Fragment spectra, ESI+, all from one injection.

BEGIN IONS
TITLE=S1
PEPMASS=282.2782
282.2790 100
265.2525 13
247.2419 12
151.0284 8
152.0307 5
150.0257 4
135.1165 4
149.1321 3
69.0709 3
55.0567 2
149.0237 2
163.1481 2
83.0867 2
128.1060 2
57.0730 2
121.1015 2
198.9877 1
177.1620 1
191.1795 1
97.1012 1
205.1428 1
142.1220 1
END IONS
Neutral losses: NH3 to 265.2525, H2O + NH3 to 247.2419. Tentative composition C18H36NO+. RT = 163 s

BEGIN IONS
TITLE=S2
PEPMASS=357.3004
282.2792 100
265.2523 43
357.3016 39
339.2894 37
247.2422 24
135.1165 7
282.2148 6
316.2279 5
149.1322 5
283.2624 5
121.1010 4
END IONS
Neutral losses: H2O to 339.2894. The ion is C21H41O4+. RT = 164 s

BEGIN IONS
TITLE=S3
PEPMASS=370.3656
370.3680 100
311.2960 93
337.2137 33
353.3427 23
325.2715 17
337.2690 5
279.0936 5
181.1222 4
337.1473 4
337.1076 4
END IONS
Tentative composition C23H48NO2+. This scan alone may not settle the call. RT = 171 s.
Structure candidates for C23H48NO2 [M]+, most likely first: Choline stearate, CCCCCCCCCCCCCCCCCC(=O)OCC[N+](C)(C)C: 0.39 | not listed: 0.61

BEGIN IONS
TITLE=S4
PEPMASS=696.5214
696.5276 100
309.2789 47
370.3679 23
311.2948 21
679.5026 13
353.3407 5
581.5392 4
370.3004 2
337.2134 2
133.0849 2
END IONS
Tentative composition C36H74NO11+. This scan alone may not settle the call. RT = 171 s

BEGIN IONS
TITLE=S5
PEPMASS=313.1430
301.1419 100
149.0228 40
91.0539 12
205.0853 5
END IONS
[M+H]+ of C19H20O4; probably Benzyl butyl phthalate, CCCCOC(=O)c1ccccc1C(=O)OCc1ccccc1 or a near isomer. RT = 173 s.
Structure candidates for C19H20O4 [M+H]+, most likely first: Benzyl butyl phthalate, CCCCOC(=O)c1ccccc1C(=O)OCc1ccccc1: 0.27 | not listed: 0.73

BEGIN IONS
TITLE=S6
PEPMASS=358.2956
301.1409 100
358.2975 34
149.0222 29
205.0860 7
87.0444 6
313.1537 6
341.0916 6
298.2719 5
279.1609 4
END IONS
Tentative composition C20H40NO4+. This scan alone may not settle the call. Much of the strong signal is not assigned to this ion. RT = 173 s

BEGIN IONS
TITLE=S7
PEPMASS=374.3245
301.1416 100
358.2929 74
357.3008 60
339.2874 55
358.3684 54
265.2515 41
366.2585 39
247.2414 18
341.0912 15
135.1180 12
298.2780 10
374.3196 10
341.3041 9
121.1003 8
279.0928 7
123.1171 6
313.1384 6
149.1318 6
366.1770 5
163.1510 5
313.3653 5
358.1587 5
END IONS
Neutral losses: H2O + NH3 to 339.2874. The ion is C21H44NO4+. Class: Glycerolipids. This scan alone may not settle the call. RT = 173 s

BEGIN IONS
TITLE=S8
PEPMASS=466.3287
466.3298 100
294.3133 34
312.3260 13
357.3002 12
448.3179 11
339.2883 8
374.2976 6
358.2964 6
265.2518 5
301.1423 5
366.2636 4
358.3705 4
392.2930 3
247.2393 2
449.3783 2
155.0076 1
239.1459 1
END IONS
Neutral losses: H2O to 448.3179. Main product ions: 448.3179 C23H47NO5P+, 392.2930 C20H43NO4P+, 339.2883 C21H39O3+, 312.3260 C20H42NO+, 294.3133 C20H40N+, 265.2518 C18H33O+. Likely formula C23H48NO6P ([M+H]+, ion C23H49NO6P+). Class: Glycerophospholipids. RT = 173 s

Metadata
Organism or sample type: Mus musculus
Sample metadata: method: QTOF positive mode; sex: female; material: retinal tissue; genotype: ABCA1/ABCG1 double knockout, macrophage specific (LysM Cre); time: 1 year old
Project: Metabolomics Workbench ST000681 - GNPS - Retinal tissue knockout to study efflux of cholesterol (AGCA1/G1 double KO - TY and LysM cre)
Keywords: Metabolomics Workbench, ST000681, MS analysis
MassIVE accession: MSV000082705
